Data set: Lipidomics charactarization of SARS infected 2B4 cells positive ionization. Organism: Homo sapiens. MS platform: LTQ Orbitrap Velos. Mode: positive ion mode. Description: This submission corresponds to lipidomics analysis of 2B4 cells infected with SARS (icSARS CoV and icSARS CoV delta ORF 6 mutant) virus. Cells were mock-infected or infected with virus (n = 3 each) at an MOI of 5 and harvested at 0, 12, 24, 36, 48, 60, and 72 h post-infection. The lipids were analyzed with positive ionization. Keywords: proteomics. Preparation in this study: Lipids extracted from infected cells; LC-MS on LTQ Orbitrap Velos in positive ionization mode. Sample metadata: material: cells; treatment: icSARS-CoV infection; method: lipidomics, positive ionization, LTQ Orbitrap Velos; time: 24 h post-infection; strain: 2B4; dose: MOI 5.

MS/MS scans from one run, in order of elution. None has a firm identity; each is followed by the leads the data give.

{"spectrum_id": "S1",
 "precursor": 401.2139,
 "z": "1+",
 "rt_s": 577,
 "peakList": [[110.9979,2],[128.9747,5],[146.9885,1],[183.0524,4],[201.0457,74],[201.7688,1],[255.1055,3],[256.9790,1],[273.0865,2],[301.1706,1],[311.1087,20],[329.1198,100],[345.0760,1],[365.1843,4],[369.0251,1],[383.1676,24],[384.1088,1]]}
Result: Ion formula C20H33O8+; adduct and structure open. A better scan would help confirm this. Some main peaks are unassigned, so the spectrum may be mixed.

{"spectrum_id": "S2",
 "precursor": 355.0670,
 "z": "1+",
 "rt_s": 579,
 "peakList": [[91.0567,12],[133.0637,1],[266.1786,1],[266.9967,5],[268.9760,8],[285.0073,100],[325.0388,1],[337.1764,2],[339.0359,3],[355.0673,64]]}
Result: Likely siloxane background ion. Confidence 0.95.

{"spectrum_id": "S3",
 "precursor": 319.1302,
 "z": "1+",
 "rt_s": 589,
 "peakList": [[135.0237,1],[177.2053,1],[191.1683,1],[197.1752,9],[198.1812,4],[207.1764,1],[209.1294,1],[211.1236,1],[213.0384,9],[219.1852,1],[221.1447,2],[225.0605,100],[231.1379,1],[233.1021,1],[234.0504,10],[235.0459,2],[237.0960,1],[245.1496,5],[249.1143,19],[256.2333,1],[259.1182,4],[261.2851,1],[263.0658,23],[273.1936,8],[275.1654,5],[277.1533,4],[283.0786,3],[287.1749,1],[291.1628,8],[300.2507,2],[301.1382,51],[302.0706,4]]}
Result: Ion formula probably C21H19O3+. A better scan would help confirm this. Some main peaks are unassigned, so the spectrum may be mixed.

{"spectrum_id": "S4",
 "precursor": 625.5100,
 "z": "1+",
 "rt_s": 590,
 "peakList": [[91.0536,49,"C7H7+"],[93.0693,46,"C7H9+"],[95.0849,96,"C7H11+"],[97.0643,9,"C6H9O+"],[97.1006,30,"C7H13+"],[105.0691,32,"C8H9+"],[107.0849,21,"C8H11+"],[109.1004,60,"C8H13+"],[111.1161,15,"C8H15+"],[117.0689,33,"C9H9+"],[119.0847,65,"C9H11+"],[121.0273,14,"C7H5O2+"],[121.1003,40,"C9H13+"],[123.1157,24,"C9H15+"],[129.0685,11,"C10H9+"],[131.0846,43,"C10H11+"],[133.1002,37,"C10H13+"],[135.1159,27,"C10H15+"],[137.1315,9,"C10H17+"],[143.0847,12,"C11H11+"],[145.0998,27,"C11H13+"],[147.1155,21,"C11H15+"],[149.1313,15,"C11H17+"],[151.0715,12,"C7H12NaO2+"],[159.1156,21,"C12H15+"],[161.1315,12,"C12H17+"],[171.1158,11,"C13H15+"],[173.1314,13,"C13H17+"],[201.1617,12,"C15H21+"],[203.1780,19,"C15H23+"],[221.1150,9,"C13H17O3+"],[247.2409,9,"C18H31+"],[265.2517,14],[339.2870,100,"C21H39O3+"],[341.3022,35,"C21H41O3+"],[625.5137,64,"C39H70NaO4+ (precursor)"]]}
Result: Ion formula probably C39H70NaO4+. This ion alone may not settle the call. Confidence 0.68.

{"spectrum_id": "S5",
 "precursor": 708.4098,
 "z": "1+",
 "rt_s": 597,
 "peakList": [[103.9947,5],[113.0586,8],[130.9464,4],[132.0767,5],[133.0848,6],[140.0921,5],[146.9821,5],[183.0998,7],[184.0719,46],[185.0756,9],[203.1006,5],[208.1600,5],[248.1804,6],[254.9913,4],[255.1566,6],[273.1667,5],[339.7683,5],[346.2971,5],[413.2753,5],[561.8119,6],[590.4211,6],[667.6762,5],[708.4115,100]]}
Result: Low-mass fragments fit 140.0921 C5H10N5+, 133.0848 C6H13O3+, 113.0586 C6H9O2+. Formula: undetermined. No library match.

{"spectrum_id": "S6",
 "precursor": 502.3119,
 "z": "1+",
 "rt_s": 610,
 "peakList": [[107.0490,10,"C7H7O+"],[113.0595,6,"C6H9O2+"],[113.1045,4],[114.8405,4],[119.0847,36,"C9H11+"],[121.0655,5],[129.0536,100,"C6H9O3+"],[133.0636,17,"C9H9O+"],[135.0787,12,"C9H11O+"],[163.9438,4],[173.0946,14,"C12H13O+"],[191.1033,5],[196.1928,4],[209.1137,9],[225.1102,17,"C12H17O4+"],[227.0825,11],[243.1206,6,"C12H19O5+"],[263.1275,10],[274.8241,5],[303.8116,5],[311.1408,5],[394.4623,5],[397.0977,5],[406.1066,5],[409.1361,12],[434.3108,5],[470.3419,4]]}
Result: Ion formula probably C29H44NO6+. Confidence 0.55.

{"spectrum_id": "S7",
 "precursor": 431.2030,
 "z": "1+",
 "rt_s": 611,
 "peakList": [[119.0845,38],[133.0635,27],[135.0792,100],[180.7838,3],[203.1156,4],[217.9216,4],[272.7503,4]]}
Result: Formula candidates: C24H31O7+ (score 0.76, explains 73%). If right, neutral C24H30O7, [M+H]+. Under C24H31O7+: main product ions: 135.0792 C9H11O+, 133.0635 C9H9O+, 119.0845 C9H11+. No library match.

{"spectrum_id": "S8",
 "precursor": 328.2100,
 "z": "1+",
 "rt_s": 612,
 "peakList": [[121.9681,4],[133.0317,5],[139.0378,57,"C7H7O3+"],[149.0941,5,"C10H13O+"],[165.0884,6],[167.0983,5],[181.0479,100],[181.1235,4],[199.0584,40,"C9H11O5+"],[209.1157,21,"C12H17O3+"],[237.1148,5],[261.9492,4],[265.1783,6,"C16H25O3+ (loss of CH5NO2)"],[310.1873,16]]}
Result: Likely formula C17H26O5 ([M+NH4]+, ion C17H30NO5+). A better scan would help confirm this. Confidence 0.70.

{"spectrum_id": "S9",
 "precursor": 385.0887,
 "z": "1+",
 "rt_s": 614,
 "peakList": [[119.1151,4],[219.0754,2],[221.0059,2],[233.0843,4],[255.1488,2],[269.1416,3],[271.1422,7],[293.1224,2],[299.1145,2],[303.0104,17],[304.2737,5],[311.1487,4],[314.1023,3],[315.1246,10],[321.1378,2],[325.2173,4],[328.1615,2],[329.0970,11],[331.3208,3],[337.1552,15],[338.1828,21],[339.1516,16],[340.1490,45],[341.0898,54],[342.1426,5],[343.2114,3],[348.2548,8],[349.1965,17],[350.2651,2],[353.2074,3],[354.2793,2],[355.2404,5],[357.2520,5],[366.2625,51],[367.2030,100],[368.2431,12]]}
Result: Ion formula probably C20H17O8+. A better scan would help confirm this. Some main peaks are unassigned, so the spectrum may be mixed.

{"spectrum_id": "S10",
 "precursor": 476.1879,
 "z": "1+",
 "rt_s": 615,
 "peakList": [[91.0536,4],[105.0690,6,"C8H9+"],[106.0769,6],[117.0690,2],[118.0767,13,"C9H10+•"],[119.0846,100,"C9H11+"],[120.0926,2],[133.0638,15,"C9H9O+"],[134.0715,28,"C9H10O+•"],[135.0791,3],[160.0507,2],[180.0641,6,"C9H10NO3+"],[249.1256,1]]}
Result: Ion formula probably C24H30NO9+. A better scan would help confirm this. Confidence 0.74.

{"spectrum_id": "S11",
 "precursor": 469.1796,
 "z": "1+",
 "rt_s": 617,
 "peakList": [[105.0691,1],[107.0484,1],[107.0847,1],[111.0433,2],[129.0537,3],[133.0637,100,"C9H9O+"],[151.0740,4,"C9H11O2+"],[169.0458,4],[233.1488,1],[269.0791,1],[279.1202,2],[319.1125,30,"C15H20NaO6+"],[321.1280,9,"C15H22NaO6+"],[469.1787,17,"C24H30NaO8+ (precursor)"]]}
Result: Likely formula C24H30O8 ([M+Na]+, ion C24H30NaO8+). Confidence 0.83.

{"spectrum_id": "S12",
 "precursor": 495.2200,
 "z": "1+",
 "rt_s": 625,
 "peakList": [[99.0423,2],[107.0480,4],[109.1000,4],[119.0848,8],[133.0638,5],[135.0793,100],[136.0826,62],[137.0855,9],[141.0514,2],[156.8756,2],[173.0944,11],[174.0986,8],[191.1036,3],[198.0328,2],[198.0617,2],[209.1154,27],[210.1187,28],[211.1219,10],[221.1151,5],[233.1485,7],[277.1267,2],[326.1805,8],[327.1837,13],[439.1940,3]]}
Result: Low-mass fragments fit 135.0793 C9H11O+, 119.0848 C9H11+. Formula: undetermined. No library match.

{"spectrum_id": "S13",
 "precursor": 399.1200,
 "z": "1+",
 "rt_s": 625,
 "peakList": [[119.0846,22,"C9H11+"],[121.0274,2],[133.0637,8,"C9H9O+"],[163.0742,1],[187.1314,1],[195.0999,4],[213.0528,100,"C13H9O3+"],[285.1381,4],[297.1670,1],[299.0998,2],[399.1194,100,"C25H19O5+ (precursor)"]]}
Result: Ion formula probably C25H19O5+. Likely class: Benzene and substituted derivatives. Confidence 0.66.
Ranked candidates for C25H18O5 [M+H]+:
- bis[4-(4-hydroxyphenoxy)phenyl]methanone, O=C(c1ccc(Oc2ccc(O)cc2)cc1)c1ccc(Oc2ccc(O)cc2)cc1 (0.24)
- bis[4-hydroxy-2-(4-hydroxyphenyl)phenyl]methanone, O=C(c1ccc(O)cc1-c1ccc(O)cc1)c1ccc(O)cc1-c1ccc(O)cc1 (0.09)
- bis[4-(3-hydroxyphenoxy)phenyl]methanone, O=C(c1ccc(Oc2cccc(O)c2)cc1)c1ccc(Oc2cccc(O)c2)cc1 (0.07)
- bis[4-(2-hydroxyphenoxy)phenyl]methanone, O=C(c1ccc(Oc2ccccc2O)cc1)c1ccc(Oc2ccccc2O)cc1 (0.05)
- bis[3-hydroxy-2-(4-hydroxyphenyl)phenyl]methanone, O=C(c1cccc(O)c1-c1ccc(O)cc1)c1cccc(O)c1-c1ccc(O)cc1 (0.04)
- other (0.51)

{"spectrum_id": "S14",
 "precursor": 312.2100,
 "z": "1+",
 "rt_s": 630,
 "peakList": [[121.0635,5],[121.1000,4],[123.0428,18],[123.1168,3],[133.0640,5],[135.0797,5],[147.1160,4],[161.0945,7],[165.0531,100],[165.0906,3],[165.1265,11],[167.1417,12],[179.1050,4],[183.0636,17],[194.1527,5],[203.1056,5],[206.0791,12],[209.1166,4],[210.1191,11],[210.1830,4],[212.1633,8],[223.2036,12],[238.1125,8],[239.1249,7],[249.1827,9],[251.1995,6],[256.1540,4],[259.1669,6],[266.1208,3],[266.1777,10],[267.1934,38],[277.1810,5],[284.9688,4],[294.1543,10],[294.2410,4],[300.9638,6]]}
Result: Low-mass fragments fit 167.1417 C11H19O+, 165.1265 C11H17O+. Formula: undetermined. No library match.

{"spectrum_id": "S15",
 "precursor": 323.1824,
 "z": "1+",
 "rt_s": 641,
 "peakList": [[83.0624,4],[101.0646,5],[107.0154,2],[149.0065,5],[159.0444,2],[161.0494,15],[163.0840,10],[201.0823,2],[205.0956,2],[255.1350,2],[267.1201,100,"C14H19O5+ (loss of C4H8)"],[305.1772,5]]}
Result: Ion formula probably C18H27O5+. A better scan would help confirm this. Confidence 0.80.

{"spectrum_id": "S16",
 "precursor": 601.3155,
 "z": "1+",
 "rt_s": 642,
 "peakList": [[95.0849,1],[101.0590,33,"C5H9O2+"],[107.0842,2],[109.1005,2],[111.0432,100,"C6H7O2+"],[119.0850,2],[129.0536,77,"C6H9O3+"],[137.0949,1],[147.0638,12,"C6H11O4+"],[165.0903,2],[175.0741,1],[183.1001,53,"C10H15O3+"],[201.1104,92,"C10H17O4+"],[221.0779,2],[255.1568,14,"C14H23O4+"],[311.1439,1]]}
Result: Likely (AA-BD)3 cyclic, O=C1CCCCC(=O)OCCCCOC(=O)CCCCC(=O)OCCCCOC(=O)CCCCC(=O)OCCCCO1 or a close isomer (C30H48O12, [M+H]+). Likely class: Carboxylic acids and derivatives. Confidence 0.77.
Ranked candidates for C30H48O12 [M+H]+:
- (AA-BD)3 cyclic, O=C1CCCCC(=O)OCCCCOC(=O)CCCCC(=O)OCCCCOC(=O)CCCCC(=O)OCCCCO1 (0.40)
- other (0.60)
